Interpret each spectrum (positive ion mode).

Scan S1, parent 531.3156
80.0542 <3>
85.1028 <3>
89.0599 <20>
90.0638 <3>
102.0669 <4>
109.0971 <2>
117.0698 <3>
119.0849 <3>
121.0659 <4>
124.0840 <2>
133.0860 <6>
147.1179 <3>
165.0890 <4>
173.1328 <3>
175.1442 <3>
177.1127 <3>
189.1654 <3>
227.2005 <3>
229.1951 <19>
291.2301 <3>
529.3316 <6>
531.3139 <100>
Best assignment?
Small ions: 173.1328 C13H17+, 121.0659 C8H9O+, 89.0599 C4H9O2+. Often a marker: 89.0599 (polyethylene glycol unit); isomers are possible. Retention 4.4 min.

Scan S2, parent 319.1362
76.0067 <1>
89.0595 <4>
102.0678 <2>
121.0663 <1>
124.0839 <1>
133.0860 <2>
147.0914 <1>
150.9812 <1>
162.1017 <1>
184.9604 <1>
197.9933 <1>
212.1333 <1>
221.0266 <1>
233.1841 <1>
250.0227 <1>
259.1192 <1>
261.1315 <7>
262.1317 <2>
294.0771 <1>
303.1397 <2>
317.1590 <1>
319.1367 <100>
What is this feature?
Tentative composition C12H24NaO8+. Retention 0.6 min.

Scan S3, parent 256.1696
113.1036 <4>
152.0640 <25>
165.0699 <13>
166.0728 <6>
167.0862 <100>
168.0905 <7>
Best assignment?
Ranked ion formulas (unconfirmed): C17H22NO+ 0.31. Retention 3.0 min.

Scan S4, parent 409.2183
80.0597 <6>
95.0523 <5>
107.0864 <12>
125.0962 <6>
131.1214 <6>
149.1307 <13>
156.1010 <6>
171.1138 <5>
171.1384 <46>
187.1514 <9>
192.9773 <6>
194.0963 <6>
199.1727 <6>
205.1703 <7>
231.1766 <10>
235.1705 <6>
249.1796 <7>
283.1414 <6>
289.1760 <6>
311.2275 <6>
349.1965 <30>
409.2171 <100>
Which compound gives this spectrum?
Losses from the precursor: C2H4O2 to 349.1965. Tentative composition C20H34NaO7+. A better scan would help confirm this. Retention 3.8 min.

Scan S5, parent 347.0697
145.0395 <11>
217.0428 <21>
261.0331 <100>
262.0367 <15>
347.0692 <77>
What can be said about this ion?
[M+H]+ of C16H14N2O5S; best candidate, uncertain: Cc1nc(-c2ccc(OCC(C)C(=O)O)c(C#N)c2)sc1C(=O)O. Retention 3.1 min.
Chance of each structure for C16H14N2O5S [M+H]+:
  Cc1nc(-c2ccc(OCC(C)C(=O)O)c(C#N)c2)sc1C(=O)O: 61%
  CCC(Oc1ccc(-c2nc(C)c(C(=O)O)s2)cc1C#N)C(=O)O (in silico): 4%
  something else: 35%

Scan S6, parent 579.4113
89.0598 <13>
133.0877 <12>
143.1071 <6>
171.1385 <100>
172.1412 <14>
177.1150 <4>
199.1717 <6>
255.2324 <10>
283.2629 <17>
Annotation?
[M+H]+ of C30H58O10; a weak lead is CCCCCCCC(=O)OCCOCCOCCOCCOCCOCCOCCOC(=O)CCCCCCC or something close to it. Retention 5.5 min.
Chance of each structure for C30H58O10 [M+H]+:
  CCCCCCCC(=O)OCCOCCOCCOCCOCCOCCOCCOC(=O)CCCCCCC: 40%
  CCCCCCCC(=O)OCCOCCOCCOCCOCCOCCOCCOC(=O)C(CC)CCCC: 12%
  CCCCCCCCCC(=O)OCCOCCOCCOCCOCCOCCOCCOC(=O)CCCCC: 7%
  CCCCC(CC)C(=O)OCCOCCOCCOCCOCCOCCOCCOC(=O)C(CC)CCCC: 4%
  something else: 37%

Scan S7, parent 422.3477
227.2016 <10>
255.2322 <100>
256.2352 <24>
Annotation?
Composition C22H48NO6+; not identified further. Much of the strong signal is not assigned to this ion. Retention 5.4 min.

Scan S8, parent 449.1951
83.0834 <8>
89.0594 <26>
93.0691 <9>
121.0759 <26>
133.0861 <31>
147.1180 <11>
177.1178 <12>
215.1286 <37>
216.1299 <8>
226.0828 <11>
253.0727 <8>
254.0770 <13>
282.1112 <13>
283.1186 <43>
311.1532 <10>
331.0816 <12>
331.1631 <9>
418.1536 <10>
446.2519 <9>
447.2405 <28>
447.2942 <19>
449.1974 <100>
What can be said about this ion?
Losses from the precursor: CH5N to 418.1536. Small ions: 147.1180 C11H15+, 121.0759 C7H9N2+, 89.0594 C4H9O2+. Often a marker: 89.0594 (polyethylene glycol unit); isomers are possible. Ranked ion formulas (unconfirmed): C19H33N2O8S+ 0.09. Retention 2.9 min.

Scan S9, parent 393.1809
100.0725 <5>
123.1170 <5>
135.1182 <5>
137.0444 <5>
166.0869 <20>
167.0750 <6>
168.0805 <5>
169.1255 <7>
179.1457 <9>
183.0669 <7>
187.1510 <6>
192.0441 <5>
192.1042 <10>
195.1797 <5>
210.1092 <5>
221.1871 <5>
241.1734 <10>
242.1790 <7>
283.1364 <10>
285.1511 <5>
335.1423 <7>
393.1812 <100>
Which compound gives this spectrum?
Tentative composition C23H25N2O4+. A better scan would help confirm this. Retention 3.2 min.

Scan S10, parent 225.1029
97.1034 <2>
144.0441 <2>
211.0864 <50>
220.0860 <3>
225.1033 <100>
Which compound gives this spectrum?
Ranked ion formulas (unconfirmed): C14H13N2O+ 0.63. The first would be C14H12N2O as [M+H]+. Retention 2.9 min.

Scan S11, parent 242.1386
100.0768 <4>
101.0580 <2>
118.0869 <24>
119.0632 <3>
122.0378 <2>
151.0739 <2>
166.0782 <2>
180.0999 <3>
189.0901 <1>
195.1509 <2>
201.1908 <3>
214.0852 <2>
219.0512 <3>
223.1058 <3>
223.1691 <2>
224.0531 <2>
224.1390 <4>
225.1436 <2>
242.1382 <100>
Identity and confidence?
C12H20NO4+; most likely C12H19NO4 as [M+H]+. No structure assigned. Retention 0.8 min.
Chance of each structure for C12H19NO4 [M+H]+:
  3-[2-(2-methoxyphenoxy)ethylamino]propane-1,2-diol, COc1ccccc1OCCNCC(O)CO: 26%
  something else: 74%

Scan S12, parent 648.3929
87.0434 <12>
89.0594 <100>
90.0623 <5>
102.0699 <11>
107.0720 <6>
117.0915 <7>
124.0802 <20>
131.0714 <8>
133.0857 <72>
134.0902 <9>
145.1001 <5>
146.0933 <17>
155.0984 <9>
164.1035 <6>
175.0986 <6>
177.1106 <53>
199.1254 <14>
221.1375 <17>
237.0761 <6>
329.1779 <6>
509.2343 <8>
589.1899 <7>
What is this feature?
Small ions: 117.0915 C6H13O2+, 89.0594 C4H9O2+, 87.0434 C4H7O2+. Often a marker: 89.0594 (polyethylene glycol unit); isomers are possible. Retention 2.8 min.

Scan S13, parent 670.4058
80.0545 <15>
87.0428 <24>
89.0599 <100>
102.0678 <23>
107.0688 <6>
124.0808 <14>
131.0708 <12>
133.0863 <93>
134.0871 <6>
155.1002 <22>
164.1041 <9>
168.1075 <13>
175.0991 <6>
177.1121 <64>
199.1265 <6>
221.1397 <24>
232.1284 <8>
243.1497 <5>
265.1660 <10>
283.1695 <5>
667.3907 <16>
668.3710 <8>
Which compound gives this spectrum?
Small ions: 133.0863 C6H13O3+, 131.0708 C6H11O3+, 89.0599 C4H9O2+. Often a marker: 133.0863 (polyethylene glycol unit), 89.0599 (polyethylene glycol unit); isomers are possible. Retention 2.8 min.

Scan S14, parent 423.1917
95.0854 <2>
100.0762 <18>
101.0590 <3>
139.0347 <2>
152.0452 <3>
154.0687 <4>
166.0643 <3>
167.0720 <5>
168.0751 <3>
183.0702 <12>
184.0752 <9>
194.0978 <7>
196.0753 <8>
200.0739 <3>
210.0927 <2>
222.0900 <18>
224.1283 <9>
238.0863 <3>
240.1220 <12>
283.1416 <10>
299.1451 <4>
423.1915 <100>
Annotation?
Small ions: 152.0452 C6H6N3O2+, 100.0762 C5H10NO+, 95.0854 C7H11+. Retention 3.1 min.

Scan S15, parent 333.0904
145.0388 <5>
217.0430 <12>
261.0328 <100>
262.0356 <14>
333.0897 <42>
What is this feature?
C16H17N2O4S+; most likely C16H16N2O4S as [M+H]+. No structure assigned. Retention 3.1 min.
Chance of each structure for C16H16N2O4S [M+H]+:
  Cc1nc(-c2ccc(OCC(C)CO)c(C#N)c2)sc1C(=O)O: 14%
  something else: 86%

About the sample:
Sample origin: Homo sapiens
Acquired on: maXis
Study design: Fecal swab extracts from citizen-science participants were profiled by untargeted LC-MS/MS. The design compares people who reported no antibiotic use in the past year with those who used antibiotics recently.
Method: RP C18 LC-MS/MS positive, maXis qTOF
Extract: 90% ethanol
Material: feces (swab extract)
Title: AMG 500 antibiotics 09222016
Accession: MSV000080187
